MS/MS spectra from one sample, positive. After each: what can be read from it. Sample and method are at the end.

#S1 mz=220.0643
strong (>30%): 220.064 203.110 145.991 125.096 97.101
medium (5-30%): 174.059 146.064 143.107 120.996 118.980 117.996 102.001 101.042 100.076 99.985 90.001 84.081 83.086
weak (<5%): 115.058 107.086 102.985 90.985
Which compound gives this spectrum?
C8H14NO4S+; most likely C8H13NO4S as [M+H]+. No structure assigned. A better scan would help confirm this. Estimated probability 0.73. Retention 2.4 min.
Peak assignments: 83.086 C6H11+ (loss of C2H3NO4S); 84.081 C5H10N+ (loss of C3H4O4S); 90.001 C2H4NOS+ (loss of C6H10O3); 90.985 C2H3O2S+ (loss of C6H11NO2); 97.101 C7H13+ (loss of CHNO4S); 99.985 C3H2NOS+ (loss of C5H12O3); 100.076 C5H10NO+ (loss of C3H4O3S); 101.042 C5H9S+ (loss of C3H5NO4); 102.001 C3H4NOS+ (loss of C5H10O3); 107.086 C8H11+ (loss of H3NO4S); 117.996 C3H4NO2S+ (loss of C5H10O2); 118.980 C3H3O3S+ (loss of C5H11NO); 120.996 C3H5O3S+ (loss of C5H9NO); 125.096 C8H13O+ (loss of HNO3S); 145.991 C4H4NO3S+ (loss of C4H10O); 146.064 C6H12NOS+ (loss of C2H2O3); 174.059 C7H12NO2S+ (loss of CH2O2); 220.064 C8H14NO4S+ precursor

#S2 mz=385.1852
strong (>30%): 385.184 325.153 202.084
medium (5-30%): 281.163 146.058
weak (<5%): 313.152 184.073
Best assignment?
Ranked ion formulas (unconfirmed): C18H26N4NaO4+, score 0.12. Retention 2.6 min.

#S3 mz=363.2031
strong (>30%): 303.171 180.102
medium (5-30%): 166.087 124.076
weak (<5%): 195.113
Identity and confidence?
Tentative composition C18H27N4O4+. Estimated probability 0.65. Retention 2.6 min.
Peak assignments: 124.076 C7H10NO+; 166.087 C9H12NO2+ (loss of C9H15N3O2); 180.102 C10H14NO2+ (loss of C8H13N3O2); 303.171 C17H23N2O3+ (loss of CH4N2O)

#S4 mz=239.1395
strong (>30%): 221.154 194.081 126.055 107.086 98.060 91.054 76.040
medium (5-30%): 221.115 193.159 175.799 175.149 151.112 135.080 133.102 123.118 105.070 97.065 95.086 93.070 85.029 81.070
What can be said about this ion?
C12H19N2O3+; most likely C12H18N2O3 as [M+H]+. No structure assigned. A better scan would help confirm this. Estimated probability 0.85. Retention 2.3 min.
Candidates for C12H18N2O3 [M+H]+, with the chance of each: CC(=O)NC(CCCCn1cccc1)C(=O)O (in silico) 0.16; not listed 0.84
Peak assignments: 76.040 C2H6NO2+ (loss of C10H13NO); 81.070 C6H9+ (loss of C6H10N2O3); 85.029 C4H5O2+ (loss of C8H14N2O); 91.054 C7H7+ (loss of C5H12N2O3); 93.070 C7H9+ (loss of C5H10N2O3); 95.086 C7H11+ (loss of C5H8N2O3); 97.065 C6H9O+ (loss of C6H10N2O2); 98.060 C5H8NO+ (loss of C7H11NO2); 105.070 C8H9+ (loss of C4H10N2O3); 107.086 C8H11+ (loss of C4H8N2O3); 123.118 C9H15+ (loss of C3H4N2O3); 126.055 C6H8NO2+ (loss of C6H11NO); 133.102 C10H13+ (loss of C2H6N2O3); 135.080 C9H11O+ (loss of C3H8N2O2); 151.112 C10H15O+ (loss of C2H4N2O2); 194.081 C10H12NO3+ (loss of C2H7N)

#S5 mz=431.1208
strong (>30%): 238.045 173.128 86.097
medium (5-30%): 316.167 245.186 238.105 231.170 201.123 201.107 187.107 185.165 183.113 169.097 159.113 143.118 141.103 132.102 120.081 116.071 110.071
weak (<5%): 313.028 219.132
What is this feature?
Ranked ion formulas (unconfirmed): C20H23N4O3S2+, score 0.13. Small ions: 173.128 C8H17N2O2+, 159.113 C7H15N2O2+, 143.118 C7H15N2O+, 141.103 C7H13N2O+, 132.102 C6H14NO2+, 120.081 C8H10N+, 116.071 C5H10NO2+, 110.071 C5H8N3+, 86.097 C5H12N+. Retention 2.3 min.

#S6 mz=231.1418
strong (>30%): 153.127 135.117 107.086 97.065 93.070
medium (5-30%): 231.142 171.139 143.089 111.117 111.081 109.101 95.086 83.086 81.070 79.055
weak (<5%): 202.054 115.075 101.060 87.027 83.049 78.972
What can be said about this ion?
Tentative composition C12H23O2S+. Estimated probability 0.56. Retention 3.1 min.
Candidates for C12H24O3S [M+H-H2O]+, with the chance of each: O=C(CCCCCCCCCO)OCCS (in silico) 0.10; not listed 0.90
Peak assignments: 79.055 C6H7+ (loss of C6H16O2S); 81.070 C6H9+ (loss of C6H14O2S); 83.049 C5H7O+ (loss of C7H16OS); 83.086 C6H11+ (loss of C6H12O2S); 93.070 C7H9+ (loss of C5H14O2S); 95.086 C7H11+ (loss of C5H12O2S); 97.065 C6H9O+ (loss of C6H14OS); 101.060 C5H9O2+ (loss of C7H14S); 107.086 C8H11+ (loss of C4H12O2S); 109.101 C8H13+ (loss of C4H10O2S); 111.081 C7H11O+ (loss of C5H12OS); 111.117 C8H15+ (loss of C4H8O2S); 135.117 C10H15+ (loss of C2H8O2S); 143.089 C8H15S+ (loss of C4H8O2); 153.127 C10H17O+ (loss of C2H6OS); 171.139 C10H19O2+ (loss of C2H4S); 231.142 C12H23O2S+ precursor

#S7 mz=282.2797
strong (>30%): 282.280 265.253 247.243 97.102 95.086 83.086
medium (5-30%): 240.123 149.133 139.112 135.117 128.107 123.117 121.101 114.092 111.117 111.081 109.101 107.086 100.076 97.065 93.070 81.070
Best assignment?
A weak lead: FA 18:1 amide, C18H35NO, [M+H]+. Estimated probability 0.52. Retention 7.5 min.
Peak assignments: 81.070 C6H9+; 83.086 C6H11+ (loss of C12H25NO); 93.070 C7H9+ (loss of C11H27NO); 95.086 C7H11+ (loss of C11H25NO); 97.065 C6H9O+ (loss of C12H27N); 97.102 C7H13+ (loss of C11H23NO); 100.076 C5H10NO+ (loss of C13H26); 107.086 C8H11+ (loss of C10H25NO); 109.101 C8H13+ (loss of C10H23NO); 111.081 C7H11O+ (loss of C11H25N); 111.117 C8H15+ (loss of C10H21NO); 114.092 C6H12NO+ (loss of C12H24); 121.101 C9H13+ (loss of C9H23NO); 123.117 C9H15+ (loss of C9H21NO); 128.107 C7H14NO+ (loss of C11H22); 135.117 C10H15+ (loss of C8H21NO); 139.112 C9H15O+ (loss of C9H21N); 149.133 C11H17+ (loss of C7H19NO); 247.243 C18H31+ (loss of H2O + NH3); 265.253 C18H33O+ (loss of NH3); 282.280 C18H36NO+ precursor

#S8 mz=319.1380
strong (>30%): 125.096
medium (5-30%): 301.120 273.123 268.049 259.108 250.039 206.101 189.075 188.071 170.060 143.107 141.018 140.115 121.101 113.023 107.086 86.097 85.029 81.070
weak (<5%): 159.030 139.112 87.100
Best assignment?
Small ions: 143.107 C8H15O2+, 141.018 C6H5O4+, 125.096 C8H13O+, 121.101 C9H13+, 113.023 C5H5O3+, 107.086 C8H11+, 86.097 C5H12N+, 85.029 C4H5O2+, 81.070 C6H9+. Retention 2.2 min.

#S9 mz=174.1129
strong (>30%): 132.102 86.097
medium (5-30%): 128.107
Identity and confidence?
[M+H]+ of C8H15NO3; a weak lead is N-acetyl-l-leucine, CC(=O)NC(CC(C)C)C(=O)O or something close to it. Estimated probability 0.63. Retention 2.3 min.
Candidates for C8H15NO3 [M+H]+, with the chance of each: N-acetyl-l-leucine, CC(=O)NC(CC(C)C)C(=O)O 0.63; N-Acetyl-allo-isoleucine, CCC(C)C(NC(C)=O)C(=O)O 0.06; N-acetyl-d-norleucine, CCCCC(NC(C)=O)C(=O)O 0.06; not listed 0.25
Peak assignments: 86.097 C5H12N+ (loss of C3H4O3); 128.107 C7H14NO+ (loss of CH2O2); 132.102 C6H14NO2+ (loss of C2H2O)

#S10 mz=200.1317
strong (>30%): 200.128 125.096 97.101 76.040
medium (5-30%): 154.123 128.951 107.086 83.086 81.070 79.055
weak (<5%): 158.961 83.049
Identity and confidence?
No annotation. Retention 2.9 min.

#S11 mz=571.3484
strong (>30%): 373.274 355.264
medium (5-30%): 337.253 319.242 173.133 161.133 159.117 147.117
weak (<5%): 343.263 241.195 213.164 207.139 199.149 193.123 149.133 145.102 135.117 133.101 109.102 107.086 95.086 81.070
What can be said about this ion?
C30H51O10+; most likely C30H50O10 as [M+H]+. No structure assigned. Much of the strong signal is not assigned to this ion. Retention 3.3 min.

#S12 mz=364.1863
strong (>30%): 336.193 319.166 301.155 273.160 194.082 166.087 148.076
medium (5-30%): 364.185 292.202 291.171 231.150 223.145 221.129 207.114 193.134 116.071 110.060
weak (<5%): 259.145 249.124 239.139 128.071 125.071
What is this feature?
Tentative composition C18H26N3O5+. A better scan would help confirm this. Estimated probability 0.86. Retention 2.7 min.
Peak assignments: 110.060 C6H8NO+; 116.071 C5H10NO2+; 148.076 C9H10NO+; 166.087 C9H12NO2+ (loss of C9H14N2O3); 193.134 C11H17N2O+ (loss of C7H9NO4); 194.082 C10H12NO3+ (loss of C8H14N2O2); 207.114 C11H15N2O2+ (loss of C7H11NO3); 221.129 C12H17N2O2+ (loss of C6H9NO3); 223.145 C12H19N2O2+ (loss of C6H7NO3); 231.150 C14H19N2O+ (loss of C4H7NO4); 249.124 C13H17N2O3+ (loss of C5H9NO2); 273.160 C16H21N2O2+ (loss of C2H5NO3); 291.171 C16H23N2O3+ (loss of C2H3NO2); 292.202 C16H26N3O2+ (loss of C2O3); 301.155 C17H21N2O3+ (loss of CH5NO2); 319.166 C17H23N2O4+ (loss of CH3NO); 336.193 C17H26N3O4+ (loss of CO); 364.185 C18H26N3O5+ precursor

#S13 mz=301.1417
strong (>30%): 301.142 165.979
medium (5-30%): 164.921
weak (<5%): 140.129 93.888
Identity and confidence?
Tentative composition C16H22NaO4+. Retention 6.6 min.

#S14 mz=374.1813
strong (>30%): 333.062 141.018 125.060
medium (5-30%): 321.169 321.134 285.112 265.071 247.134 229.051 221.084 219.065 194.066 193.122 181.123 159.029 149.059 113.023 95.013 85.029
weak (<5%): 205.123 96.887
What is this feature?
Tentative composition C17H28NO8+. Estimated probability 0.75. Retention 3.0 min.
Peak assignments: 85.029 C4H5O2+; 95.013 C5H3O2+; 113.023 C5H5O3+; 125.060 C7H9O2+; 141.018 C6H5O4+; 149.059 C9H9O2+; 159.029 C6H7O5+; 181.123 C11H17O2+ (loss of C6H11NO6); 193.122 C12H17O2+ (loss of C5H11NO6); 194.066 C6H12NO6+ (loss of C11H16O2); 205.123 C13H17O2+ (loss of C4H11NO6); 247.134 C15H19O3+ (loss of C2H9NO5); 285.112 C17H17O4+ (loss of H11NO4); 321.134 C17H21O6+ (loss of 2 H2O + NH3)

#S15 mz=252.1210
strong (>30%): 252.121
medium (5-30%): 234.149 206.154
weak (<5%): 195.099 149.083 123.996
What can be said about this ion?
Composition C11H19NNaO4+; not identified further. This ion alone may not settle the call. Retention 2.4 min.

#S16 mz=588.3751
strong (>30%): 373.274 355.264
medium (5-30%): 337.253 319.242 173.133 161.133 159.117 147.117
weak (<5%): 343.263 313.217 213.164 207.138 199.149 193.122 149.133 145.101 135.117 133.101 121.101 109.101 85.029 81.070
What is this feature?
C30H54NO10+; most likely C30H50O10 as [M+NH4]+. No structure assigned. Much of the strong signal is not assigned to this ion. Retention 3.3 min.

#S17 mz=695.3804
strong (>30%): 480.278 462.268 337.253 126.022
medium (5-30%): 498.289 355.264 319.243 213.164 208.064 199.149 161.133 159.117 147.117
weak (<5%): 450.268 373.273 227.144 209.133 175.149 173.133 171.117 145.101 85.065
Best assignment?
C32H59N2O12S+; most likely C32H55NO12S as [M+NH4]+. No structure assigned. Class: Steroids and steroid derivatives. Estimated probability 0.90. Retention 2.6 min.
Peak assignments: 126.022 C2H8NO3S+; 145.101 C11H13+; 147.117 C11H15+; 159.117 C12H15+; 161.133 C12H17+; 208.064 C7H14NO4S+; 213.164 C16H21+; 355.264 C24H35O2+; 498.289 C26H44NO6S+ (loss of C6H15NO6)

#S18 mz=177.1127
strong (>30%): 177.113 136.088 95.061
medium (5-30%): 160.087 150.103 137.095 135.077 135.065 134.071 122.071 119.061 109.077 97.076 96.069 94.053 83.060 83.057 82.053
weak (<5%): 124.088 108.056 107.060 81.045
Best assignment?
Losses from the precursor: NH3 to 160.087, HCN to 150.103. Small ions: 160.087 C9H10N3+, 150.103 C8H12N3+, 136.088 C7H10N3+, 135.065 C5H11O4+, 134.071 C7H8N3+, 124.088 C6H10N3+, 122.071 C6H8N3+, 119.061 C7H7N2+, 109.077 C6H9N2+, 108.056 C5H6N3+, 107.060 C6H7N2+, 97.076 C5H9N2+, 95.061 C5H7N2+, 83.060 C4H7N2+, 81.045 C4H5N2+. Retention 8.3 min.

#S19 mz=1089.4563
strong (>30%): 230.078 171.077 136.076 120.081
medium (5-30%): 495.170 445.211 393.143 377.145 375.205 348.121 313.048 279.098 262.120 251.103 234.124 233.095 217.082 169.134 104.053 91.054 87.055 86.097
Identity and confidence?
Small ions: 171.077 C7H11N2O3+, 169.134 C9H17N2O+, 136.076 C8H10NO+, 120.081 C8H10N+, 91.054 C7H7+, 87.055 C3H7N2O+, 86.097 C5H12N+. Retention 2.5 min.

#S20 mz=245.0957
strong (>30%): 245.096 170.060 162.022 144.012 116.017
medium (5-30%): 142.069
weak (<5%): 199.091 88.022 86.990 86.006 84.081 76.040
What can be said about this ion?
C10H17N2O3S+; most likely C10H16N2O3S as [M+H]+. No structure assigned. Class: Carboxylic acids and derivatives. Estimated probability 0.86. Retention 2.6 min.
Peak assignments: 86.006 C3H4NS+ (loss of C7H13NO3); 86.990 C3H3OS+ (loss of C7H14N2O2); 116.017 C4H6NOS+ (loss of C6H11NO2); 142.069 C7H12NS+ (loss of C3H5NO3); 144.012 C5H6NO2S+ (loss of C5H11NO); 162.022 C5H8NO3S+ (loss of C5H9N); 199.091 C9H15N2OS+ (loss of CH2O2); 245.096 C10H17N2O3S+ precursor

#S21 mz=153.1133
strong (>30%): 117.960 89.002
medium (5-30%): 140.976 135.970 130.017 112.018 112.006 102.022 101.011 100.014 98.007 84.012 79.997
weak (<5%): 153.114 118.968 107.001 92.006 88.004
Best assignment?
Tentative composition C7H13N4+. Much of the strong signal is not assigned to this ion. Retention 8.4 min.

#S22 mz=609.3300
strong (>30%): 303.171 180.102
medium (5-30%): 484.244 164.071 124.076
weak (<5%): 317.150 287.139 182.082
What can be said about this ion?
C33H45N4O7+; most likely C33H44N4O7 as [M+H]+. No structure assigned. Class: Tetrapyrroles and derivatives. Estimated probability 0.86. Retention 3.4 min.
Candidates for C33H44N4O7 [M+H]+, with the chance of each: CCC1=C(C)C(Cc2[nH]c(Cc3[nH]c(CC4NC(=O)C(C)=C4CCO)c(C)c3CCC(=O)O)c(CCC(=O)O)c2C)NC1=O 0.30; CC=C1C(=O)NC(Cc2[nH]c(Cc3[nH]c(=CC4NC(=O)C(C)C4CC)c(=CO)c3CCC(=O)O)c(CCC(=O)O)c2C)C1C 0.04; CCC1C(=O)NC(Cc2[nH]c(Cc3[nH]c(C=C4NC(=O)C(C)C4CC)c(C)c3CCC(=O)O)c(CCC(=O)O)c2C)C1=CO 0.04; not listed 0.62
Peak assignments: 124.076 C7H10NO+; 164.071 C9H10NO2+; 180.102 C10H14NO2+; 303.171 C17H23N2O3+; 484.244 C26H34N3O6+ (loss of C7H11NO)

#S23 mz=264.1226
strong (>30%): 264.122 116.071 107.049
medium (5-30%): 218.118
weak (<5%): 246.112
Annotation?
Ranked ion formulas (unconfirmed): C14H18NO4+, score 0.86. Top candidate: [M+H]+ of C14H17NO4. If C14H18NO4+: fragments: 246.112 C14H16NO3+, 218.118 C13H16NO2+, 116.071 C5H10NO2+, 107.049 C7H7O+. Retention 2.3 min.

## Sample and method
Organism: Mus musculus
Acquired on: Q Exactive
Preparation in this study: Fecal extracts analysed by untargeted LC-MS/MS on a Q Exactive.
Sample metadata: medium: high-fat diet; material: feces; treatment: BSH active (BSH+)
Dataset: BSH diet mouse fecal QE
